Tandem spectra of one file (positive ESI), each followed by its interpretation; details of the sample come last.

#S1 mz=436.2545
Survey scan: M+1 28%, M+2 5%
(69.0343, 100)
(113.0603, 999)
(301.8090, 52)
Tentatively C=C(C)C(=O)OCCOCCOCCOCCOCCOCCOC(=O)C(=C)C (C20H34O9, [M+NH4]+). Estimated probability 0.68. Eluted at 502 s. Energy setting: 40.
Fragment ions: 113.0603 C6H9O2+ | 69.0343 C4H5O+
Possible structures for C20H34O9 [M+NH4]+ (probability): C=C(C)C(=O)OCCOCCOCCOCCOCCOCCOC(=O)C(=C)C, p=68% | not listed, p=32%

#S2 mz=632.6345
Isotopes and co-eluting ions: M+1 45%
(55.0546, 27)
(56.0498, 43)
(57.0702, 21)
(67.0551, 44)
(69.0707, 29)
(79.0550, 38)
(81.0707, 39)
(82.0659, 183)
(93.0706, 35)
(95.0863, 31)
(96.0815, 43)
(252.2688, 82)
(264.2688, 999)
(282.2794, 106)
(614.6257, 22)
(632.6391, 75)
Composition C42H82NO2+; not identified further. Eluted at 503 s. Energy setting: 40.

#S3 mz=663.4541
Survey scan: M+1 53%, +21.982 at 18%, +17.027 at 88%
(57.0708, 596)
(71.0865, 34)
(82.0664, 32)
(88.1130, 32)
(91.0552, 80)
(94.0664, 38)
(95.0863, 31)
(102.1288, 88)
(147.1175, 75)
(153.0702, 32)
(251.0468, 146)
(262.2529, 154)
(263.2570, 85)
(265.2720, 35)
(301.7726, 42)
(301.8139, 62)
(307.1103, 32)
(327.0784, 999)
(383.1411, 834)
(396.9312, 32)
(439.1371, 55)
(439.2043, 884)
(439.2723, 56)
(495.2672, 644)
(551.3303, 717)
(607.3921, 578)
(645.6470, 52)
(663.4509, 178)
Ion formula probably C42H64O4P+. The call may need more than this one scan. Eluted at 503 s. Energy setting: 40.

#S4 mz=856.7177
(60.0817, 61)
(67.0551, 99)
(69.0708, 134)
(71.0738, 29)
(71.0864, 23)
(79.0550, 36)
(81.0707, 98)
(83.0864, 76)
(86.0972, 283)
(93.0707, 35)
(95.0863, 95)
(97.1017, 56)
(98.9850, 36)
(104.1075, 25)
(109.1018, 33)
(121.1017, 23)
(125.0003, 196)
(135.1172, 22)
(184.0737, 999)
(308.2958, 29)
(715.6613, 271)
Likely formula C50H98NO7P ([M+H]+, ion C50H99NO7P+). Estimated probability 0.81. The spectrum may be mixed. Eluted at 502 s. Energy setting: 40.
Fragment ions: 184.0737 C5H15NO4P+ | 125.0003 C2H6O4P+ | 97.1017 C7H13+ | 95.0863 C7H11+ | 86.0972 C5H12N+ | 83.0864 C6H11+ | 81.0707 C6H9+ | 69.0708 C5H9+ | 67.0551 C5H7+ | 60.0817 C3H10N+

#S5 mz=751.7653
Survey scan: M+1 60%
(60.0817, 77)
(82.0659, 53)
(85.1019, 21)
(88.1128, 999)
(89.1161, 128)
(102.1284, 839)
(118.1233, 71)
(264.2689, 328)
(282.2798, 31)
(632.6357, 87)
Low-mass fragments fit 118.1233 C6H16NO+, 102.1284 C6H16N+, 88.1128 C5H14N+, 82.0659 C5H8N+. Formula: undetermined. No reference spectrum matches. Eluted at 504 s. Energy setting: 40.

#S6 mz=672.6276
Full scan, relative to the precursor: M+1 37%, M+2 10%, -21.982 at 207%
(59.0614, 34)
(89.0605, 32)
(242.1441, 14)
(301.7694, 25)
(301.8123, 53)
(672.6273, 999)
Composition C42H83NNaO3+; not identified further. Another ion of the same compound would help confirm this. Eluted at 503 s. Energy setting: 40.

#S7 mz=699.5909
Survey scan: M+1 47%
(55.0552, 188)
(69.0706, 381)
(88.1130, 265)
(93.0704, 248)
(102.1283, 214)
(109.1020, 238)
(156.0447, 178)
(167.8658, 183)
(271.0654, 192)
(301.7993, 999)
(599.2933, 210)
Composition C43H80NaO5+; not identified further. Another ion of the same compound would help confirm this. Eluted at 502 s. Energy setting: 40.

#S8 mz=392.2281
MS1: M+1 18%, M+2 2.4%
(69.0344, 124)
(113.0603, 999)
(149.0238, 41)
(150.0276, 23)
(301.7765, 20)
Tentatively C=C(C)C(=O)OCCOCCOCCOCCOCCOC(=O)C(=C)C (C18H30O8, [M+NH4]+). Estimated probability 0.68. Eluted at 503 s. Energy setting: 40.
Fragment ions: 149.0238 C8H5O3+ | 113.0603 C6H9O2+ | 69.0344 C4H5O+
Possible structures for C18H30O8 [M+NH4]+ (probability): C=C(C)C(=O)OCCOCCOCCOCCOCCOC(=O)C(=C)C, p=68% | not listed, p=32%

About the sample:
Organism: Homo sapiens; Rickettsia parkeri
Mass spectrometer: Thermo Q Exactive HF hybrid Orbitrap
Study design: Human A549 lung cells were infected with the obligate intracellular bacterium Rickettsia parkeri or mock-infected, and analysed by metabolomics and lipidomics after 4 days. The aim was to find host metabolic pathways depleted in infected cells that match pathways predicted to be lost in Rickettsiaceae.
Run details: material: A549 cells; strain: A549; time: 4 days; treatment: Rickettsia parkeri infection
Project: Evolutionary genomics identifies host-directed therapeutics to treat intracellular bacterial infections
